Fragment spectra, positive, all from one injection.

{"spectrum_id": "F1", "pepmass": 221.0582, "mzs": [106.0480, 169.0623, 183.0439, 183.0727, 185.0819, 186.0887, 187.0893, 187.1182, 204.9930, 221.0582], "intensities": [2.4, 2.8, 2.1, 2.5, 18.3, 32.6, 3.0, 2.5, 2.1, 100.0], "annotation": ["", "", "C7H8ClN4+", "", "C10H9N4+", "", "", "", "", "C10H10ClN4+ precursor"]}
Annotation: Likely formula C10H9ClN4 ([M+H]+, ion C10H10ClN4+). A better scan would help confirm this. Confidence 0.92. tR 1.3 min.

{"spectrum_id": "F2", "pepmass": 579.1688, "mzs": [177.0557, 206.0479, 271.0601, 272.0587, 311.9026, 341.1852, 433.1168, 434.1232, 435.1201, 579.1688], "intensities": [5.4, 5.4, 100.0, 20.0, 5.6, 5.6, 23.3, 8.8, 6.2, 11.6], "annotation": ["", "", "C15H11O5+", "", "", "", "", "", "", "C27H31O14+ precursor"]}
Annotation: Likely formula C27H30O14 ([M+H]+, ion C27H31O14+). A better scan would help confirm this. Confidence 0.77. tR 2.7 min.

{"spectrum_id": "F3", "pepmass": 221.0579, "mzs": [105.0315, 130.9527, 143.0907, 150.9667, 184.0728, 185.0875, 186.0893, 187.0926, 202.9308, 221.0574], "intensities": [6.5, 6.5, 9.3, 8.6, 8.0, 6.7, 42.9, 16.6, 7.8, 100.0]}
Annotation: The ion is C10H10ClN4+. A better scan would help confirm this. tR 1.3 min.

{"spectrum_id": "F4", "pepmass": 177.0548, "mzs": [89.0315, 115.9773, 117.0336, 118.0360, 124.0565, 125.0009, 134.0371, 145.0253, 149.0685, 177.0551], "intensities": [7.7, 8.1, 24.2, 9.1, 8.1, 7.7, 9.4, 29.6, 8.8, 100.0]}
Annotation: The ion is C10H9O3+. A better scan would help confirm this. tR 1.5 min.

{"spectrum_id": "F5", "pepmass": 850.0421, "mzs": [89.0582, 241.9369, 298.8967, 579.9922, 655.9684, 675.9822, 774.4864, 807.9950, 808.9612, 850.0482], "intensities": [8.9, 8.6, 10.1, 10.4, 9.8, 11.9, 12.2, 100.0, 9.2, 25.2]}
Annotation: Neutral losses: C3H6 to 807.9950. tR 2.6 min.

{"spectrum_id": "F6", "pepmass": 221.0583, "mzs": [108.0670, 109.0674, 115.0550, 128.0199, 134.9460, 170.0567, 185.0817, 186.0890, 186.1365, 221.0585], "intensities": [3.3, 2.9, 2.7, 2.5, 2.4, 2.2, 6.4, 43.0, 2.7, 100.0], "annotation": ["", "", "", "", "", "", "C10H9N4+", "", "", "C10H10ClN4+ precursor"]}
Annotation: Likely formula C10H9ClN4 ([M+H]+, ion C10H10ClN4+). A better scan would help confirm this. Confidence 0.92. tR 1.3 min.

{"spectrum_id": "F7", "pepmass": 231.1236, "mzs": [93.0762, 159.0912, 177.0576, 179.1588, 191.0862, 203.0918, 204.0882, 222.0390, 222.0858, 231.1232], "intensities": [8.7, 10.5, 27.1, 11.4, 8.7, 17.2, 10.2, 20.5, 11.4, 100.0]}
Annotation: Tentative composition C12H15N4O+. A better scan would help confirm this. tR 1.8 min.

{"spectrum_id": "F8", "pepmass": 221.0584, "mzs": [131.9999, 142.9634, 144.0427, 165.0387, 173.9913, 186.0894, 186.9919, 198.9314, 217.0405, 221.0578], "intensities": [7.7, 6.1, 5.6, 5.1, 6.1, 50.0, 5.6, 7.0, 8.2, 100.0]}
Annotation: Likely formula C10H9ClN4 ([M+H]+, ion C10H10ClN4+). A better scan would help confirm this. Confidence 0.91. tR 1.3 min.

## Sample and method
Sample origin: Citrus sinensis
Instrument: maXis 4G
Study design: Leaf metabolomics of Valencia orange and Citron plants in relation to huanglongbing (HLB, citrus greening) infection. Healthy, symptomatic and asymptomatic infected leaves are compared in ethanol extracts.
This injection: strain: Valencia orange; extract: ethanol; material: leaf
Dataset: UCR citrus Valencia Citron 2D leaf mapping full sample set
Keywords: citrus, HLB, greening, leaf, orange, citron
